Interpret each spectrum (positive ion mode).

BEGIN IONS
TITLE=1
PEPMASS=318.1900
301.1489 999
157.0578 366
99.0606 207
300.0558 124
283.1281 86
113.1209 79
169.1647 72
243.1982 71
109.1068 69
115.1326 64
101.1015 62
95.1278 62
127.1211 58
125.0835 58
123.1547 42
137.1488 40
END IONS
Ion formula C15H28NO6+; adduct and structure open. A better scan would help confirm this. Much of the strong signal is not assigned to this ion. Elutes at 10.7 min.

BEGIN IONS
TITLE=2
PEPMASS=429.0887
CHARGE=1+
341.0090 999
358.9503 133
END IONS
Likely siloxane background ion. A better scan would help confirm this. Elutes at 10.4 min.

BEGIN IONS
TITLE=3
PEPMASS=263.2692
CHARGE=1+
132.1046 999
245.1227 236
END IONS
Tentative composition C14H35N2O2+. A better scan would help confirm this. Much of the strong signal is not assigned to this ion. Elutes at 10.9 min.

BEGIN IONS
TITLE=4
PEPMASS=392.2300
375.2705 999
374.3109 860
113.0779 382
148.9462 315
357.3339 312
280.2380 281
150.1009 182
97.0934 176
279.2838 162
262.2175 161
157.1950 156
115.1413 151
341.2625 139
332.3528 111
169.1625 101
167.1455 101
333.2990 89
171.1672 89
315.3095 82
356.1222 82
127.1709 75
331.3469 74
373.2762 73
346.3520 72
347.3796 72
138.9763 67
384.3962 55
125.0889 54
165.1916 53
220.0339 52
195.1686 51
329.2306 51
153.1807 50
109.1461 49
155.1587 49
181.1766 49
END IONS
Tentative composition C18H34NO8+. A better scan would help confirm this. Elutes at 10.6 min.

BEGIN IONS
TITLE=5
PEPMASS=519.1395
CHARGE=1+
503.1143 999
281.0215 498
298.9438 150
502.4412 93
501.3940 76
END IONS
Likely siloxane background ion. A better scan would help confirm this. Elutes at 11.3 min.

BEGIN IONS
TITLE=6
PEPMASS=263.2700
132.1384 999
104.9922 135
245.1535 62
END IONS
Tentative composition C14H35N2O2+. Elutes at 10.5 min.
Peak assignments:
- 132.1384: C7H18NO+ (C7H17NO lost)

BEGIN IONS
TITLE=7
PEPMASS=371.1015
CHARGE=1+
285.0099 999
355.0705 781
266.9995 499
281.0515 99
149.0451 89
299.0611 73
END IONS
Likely siloxane background ion. A better scan would help confirm this. Elutes at 10.3 min.

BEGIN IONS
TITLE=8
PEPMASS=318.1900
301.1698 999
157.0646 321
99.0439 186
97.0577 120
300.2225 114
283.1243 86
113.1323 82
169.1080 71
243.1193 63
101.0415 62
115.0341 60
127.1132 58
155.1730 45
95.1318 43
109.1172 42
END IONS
Tentative composition C15H28NO6+. A better scan would help confirm this. Much of the strong signal is not assigned to this ion. Elutes at 10.3 min.

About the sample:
MS platform: LTQ Velos ETD
Run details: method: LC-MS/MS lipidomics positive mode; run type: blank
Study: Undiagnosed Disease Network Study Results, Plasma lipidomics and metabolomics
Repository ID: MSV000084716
